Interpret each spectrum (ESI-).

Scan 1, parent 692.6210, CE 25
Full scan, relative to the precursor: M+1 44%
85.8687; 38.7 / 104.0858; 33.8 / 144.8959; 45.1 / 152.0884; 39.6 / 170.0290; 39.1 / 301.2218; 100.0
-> Best ion formula, uncertain: C43H82NO5-. A better scan would help confirm this. Much of the strong signal is not assigned to this ion. tR 0.5 min.

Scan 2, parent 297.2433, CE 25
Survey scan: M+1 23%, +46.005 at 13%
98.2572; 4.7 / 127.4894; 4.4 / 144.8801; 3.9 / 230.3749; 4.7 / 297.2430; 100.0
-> Best ion formula, uncertain: C18H33O3-. A better scan would help confirm this. tR 0.5 min.

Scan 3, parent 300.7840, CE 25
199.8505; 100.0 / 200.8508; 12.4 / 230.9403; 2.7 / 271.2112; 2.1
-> Reads as inorganic or metal-containing ion. (p = 0.65). tR 0.5 min.

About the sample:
Acquired on: Thermo Q Exactive Plus Orbitrap
Preparation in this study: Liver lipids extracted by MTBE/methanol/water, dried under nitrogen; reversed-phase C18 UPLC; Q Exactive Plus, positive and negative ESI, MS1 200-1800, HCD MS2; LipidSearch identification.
This injection: method: negative mode, reversed phase C18; run type: pooled QC; material: Liver; chromatography: Reversed phase; ACQUITY UPLC CSH C18 (100 x 2.1mm,1.7um)
Project: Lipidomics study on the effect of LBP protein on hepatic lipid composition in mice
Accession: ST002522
